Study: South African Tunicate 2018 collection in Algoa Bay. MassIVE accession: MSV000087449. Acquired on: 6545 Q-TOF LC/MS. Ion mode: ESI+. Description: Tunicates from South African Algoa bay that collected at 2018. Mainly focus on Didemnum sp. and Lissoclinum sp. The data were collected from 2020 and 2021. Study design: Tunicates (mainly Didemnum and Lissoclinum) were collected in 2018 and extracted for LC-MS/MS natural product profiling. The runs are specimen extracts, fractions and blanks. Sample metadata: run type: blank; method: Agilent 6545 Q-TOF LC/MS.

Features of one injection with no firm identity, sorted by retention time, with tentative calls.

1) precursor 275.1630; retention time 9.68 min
201.0469; 159
173.0474; 47
149.0219; 135
147.0970; 118
122.0300; 145
71.0841; 298
65.0389; 135 = C5H5+
57.0696; 999 = C4H9+
Annotation: Best ion formula, uncertain: C17H23O3+. This scan alone may not settle the call.
Chance of each structure for C17H22O3 [M+H]+: 0.11 Panaquinquecol 4, CCCCCCCC1OC1CC#CC#CC(=O)C1CO1; 0.03 1-hydroxy-9-phenylmethoxydec-6-yn-5-one, CC(CC#CC(=O)CCCCO)OCc1ccccc1; 0.86 other

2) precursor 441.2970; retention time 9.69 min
441.2972; 999 = precursor
316.1589; 21
315.1569; 117 = C17H24NaO4+
283.1782; 7
172.0082; 19
124.0774; 24
Annotation: Ion C26H42NaO4+, likely [M+Na]+ of C26H42O4; structure open. Likely class: Benzene and substituted derivatives.
Chance of each structure for C26H42O4 [M+Na]+: 0.26 Diisononyl phthalate, CC(C)CCCCCCOC(=O)c1ccccc1C(=O)OCCCCCCC(C)C; 0.08 bis(2-methyloctyl) benzene-1,2-dicarboxylate, CCCCCCC(C)COC(=O)c1ccccc1C(=O)OCC(C)CCCCCC; 0.06 bis(2,5-dimethylheptyl) benzene-1,2-dicarboxylate, CCC(C)CCC(C)COC(=O)c1ccccc1C(=O)OCC(C)CCC(C)CC; 0.06 CCC(C)CCCCCOC(=O)c1ccccc1C(=O)OCC(C)CCC(C)CC; 0.05 Bis(3,5,5-trimethylhexyl) phthalate, CC(CCOC(=O)c1ccccc1C(=O)OCCC(C)CC(C)(C)C)CC(C)(C)C; 0.49 other

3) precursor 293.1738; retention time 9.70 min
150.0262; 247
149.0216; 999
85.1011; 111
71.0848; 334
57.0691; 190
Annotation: Composition C17H25O4+; not identified further. This scan alone may not settle the call. Much of the strong signal is not assigned to this ion.

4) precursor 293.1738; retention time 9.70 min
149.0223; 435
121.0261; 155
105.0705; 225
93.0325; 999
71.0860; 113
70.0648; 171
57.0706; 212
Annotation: Low-mass fragments fit 105.0705 C8H9+, 71.0860 C5H11+, 70.0648 C4H8N+, 57.0706 C4H9+. Commonly read as 70.0648 (proline immonium), though other structures fit. Formula: undetermined. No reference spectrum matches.

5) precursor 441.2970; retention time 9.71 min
441.2961; 999 = precursor
387.2520; 26
367.8038; 20
346.9550; 5
341.0195; 49
316.1620; 50
315.1555; 135 = C17H24NaO4+
235.1316; 8
189.0118; 40
171.0031; 62
138.1050; 20
133.0859; 128
119.0826; 37
Annotation: Ion C26H42NaO4+, likely [M+Na]+ of C26H42O4; structure open. Likely class: Benzene and substituted derivatives.
Chance of each structure for C26H42O4 [M+Na]+: 0.30 Diisononyl phthalate, CC(C)CCCCCCOC(=O)c1ccccc1C(=O)OCCCCCCC(C)C; 0.04 CCCC(C)(C)CCCOC(=O)c1ccccc1C(=O)OCCCC(C)CC(C)C; 0.04 CCCCC(CC)CCOC(=O)c1ccccc1C(=O)OCC(C)CCC(C)CC; 0.04 bis(4,6-dimethylheptyl) benzene-1,2-dicarboxylate, CC(C)CC(C)CCCOC(=O)c1ccccc1C(=O)OCCCC(C)CC(C)C; 0.03 CCCCC(C)CCCOC(=O)c1ccccc1C(=O)OCCCCCCC(C)C; 0.55 other

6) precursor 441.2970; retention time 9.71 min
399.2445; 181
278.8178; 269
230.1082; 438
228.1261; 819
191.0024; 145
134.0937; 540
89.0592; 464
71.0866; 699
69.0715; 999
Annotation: Best ion formula, uncertain: C26H42NaO4+. This scan alone may not settle the call. Much of the strong signal is not assigned to this ion.

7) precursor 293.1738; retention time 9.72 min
254.2794; 109
225.1632; 41
150.0266; 185
149.0228; 999 = C8H5O3+
122.0308; 78
121.0297; 50
85.0995; 77
73.0282; 125 = C3H5O2+
71.0855; 64 = C5H11+
60.0429; 106
57.0693; 90 = C4H9+
Annotation: Ion C17H25O4+, likely [M+H]+ of C17H24O4; structure open. Likely class: Benzene and substituted derivatives. This scan alone may not settle the call.
Chance of each structure for C17H24O4 [M+H]+: 0.11 monoisononyl phthalate, CC(C)CCCCCCOC(=O)c1ccccc1C(=O)O; 0.06 1-O-butyl 2-O-pentyl benzene-1,2-dicarboxylate, CCCCCOC(=O)c1ccccc1C(=O)OCCCC; 0.03 2-nonoxycarbonylbenzoic acid, CCCCCCCCCOC(=O)c1ccccc1C(=O)O; 0.80 other

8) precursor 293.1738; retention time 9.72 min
149.0226; 999 = C8H5O3+
121.0280; 647 = C7H5O2+
105.0681; 152
93.0335; 249 = C6H5O+
71.0484; 195 = C4H7O+
65.0391; 503 = C5H5+
58.0733; 87
57.0691; 131 = C4H9+
Annotation: [M+H]+ of C17H24O4; a weak lead is 2-nonoxycarbonylbenzoic acid, CCCCCCCCCOC(=O)c1ccccc1C(=O)O or something close to it. Likely class: Benzene and substituted derivatives.
Chance of each structure for C17H24O4 [M+H]+: 0.12 monoisononyl phthalate, CC(C)CCCCCCOC(=O)c1ccccc1C(=O)O; 0.08 2-nonoxycarbonylbenzoic acid, CCCCCCCCCOC(=O)c1ccccc1C(=O)O; 0.80 other

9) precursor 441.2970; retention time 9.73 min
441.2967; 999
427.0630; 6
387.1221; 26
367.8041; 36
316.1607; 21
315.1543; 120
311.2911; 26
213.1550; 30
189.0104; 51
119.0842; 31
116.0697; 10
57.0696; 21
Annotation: Ion C26H42NaO4+, likely [M+Na]+ of C26H42O4; structure open.

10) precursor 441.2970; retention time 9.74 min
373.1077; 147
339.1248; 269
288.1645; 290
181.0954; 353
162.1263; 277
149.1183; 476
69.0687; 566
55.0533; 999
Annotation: Best ion formula, uncertain: C26H42NaO4+. This scan alone may not settle the call.

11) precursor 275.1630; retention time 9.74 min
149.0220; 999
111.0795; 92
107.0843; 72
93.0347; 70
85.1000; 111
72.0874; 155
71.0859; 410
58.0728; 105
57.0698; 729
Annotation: Best ion formula, uncertain: C17H23O3+. This scan alone may not settle the call.

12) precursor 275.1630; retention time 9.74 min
201.0473; 959
173.0495; 439
93.0312; 392
65.0389; 999 = C5H5+
57.0691; 621 = C4H9+
55.0541; 616 = C4H7+
Annotation: Best ion formula, uncertain: C17H23O3+.

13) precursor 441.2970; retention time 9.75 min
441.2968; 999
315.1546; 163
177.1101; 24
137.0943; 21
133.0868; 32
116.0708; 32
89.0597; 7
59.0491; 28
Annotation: Best ion formula, uncertain: C26H42NaO4+.

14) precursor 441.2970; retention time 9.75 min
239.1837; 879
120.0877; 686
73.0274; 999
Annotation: Best ion formula, uncertain: C26H42NaO4+. This scan alone may not settle the call. Much of the strong signal is not assigned to this ion.

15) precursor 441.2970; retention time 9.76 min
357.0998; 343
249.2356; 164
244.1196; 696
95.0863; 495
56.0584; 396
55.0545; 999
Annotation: Composition C26H42NaO4+; not identified further. This scan alone may not settle the call. Much of the strong signal is not assigned to this ion.

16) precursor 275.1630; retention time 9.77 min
77.0396; 510
65.0390; 999 = C5H5+
57.0699; 933 = C4H9+
55.0527; 243
Annotation: Best ion formula, uncertain: C17H23O3+. This scan alone may not settle the call.
Chance of each structure for C17H22O3 [M+H]+: 0.10 Panaquinquecol 4, CCCCCCCC1OC1CC#CC#CC(=O)C1CO1; 0.03 1-hydroxy-9-phenylmethoxydec-6-yn-5-one, CC(CC#CC(=O)CCCCO)OCc1ccccc1; 0.87 other

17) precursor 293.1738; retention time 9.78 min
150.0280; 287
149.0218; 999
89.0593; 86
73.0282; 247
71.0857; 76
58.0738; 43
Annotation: Composition C17H25O4+; not identified further. This scan alone may not settle the call. Much of the strong signal is not assigned to this ion.

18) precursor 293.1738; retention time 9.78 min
263.1657; 122
198.1255; 86
149.0223; 999 = C8H5O3+
122.0323; 526
121.0271; 625
83.0863; 307 = C6H11+
79.0543; 211 = C6H7+
73.0278; 481 = C3H5O2+
71.0847; 489 = C5H11+
66.0430; 200
65.0395; 898 = C5H5+
60.0447; 445
Annotation: Ion C17H25O4+, likely [M+H]+ of C17H24O4; structure open. Likely class: Benzene and substituted derivatives. This scan alone may not settle the call.
Chance of each structure for C17H24O4 [M+H]+: 0.11 monoisononyl phthalate, CC(C)CCCCCCOC(=O)c1ccccc1C(=O)O; 0.07 2-nonoxycarbonylbenzoic acid, CCCCCCCCCOC(=O)c1ccccc1C(=O)O; 0.82 other

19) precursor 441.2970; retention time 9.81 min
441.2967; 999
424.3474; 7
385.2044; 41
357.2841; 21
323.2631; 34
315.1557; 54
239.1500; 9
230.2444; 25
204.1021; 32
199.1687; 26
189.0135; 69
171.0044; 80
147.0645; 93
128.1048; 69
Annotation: [M+Na]+ of C26H42O4; a weak lead is Diisononyl phthalate, CC(C)CCCCCCOC(=O)c1ccccc1C(=O)OCCCCCCC(C)C or something close to it.
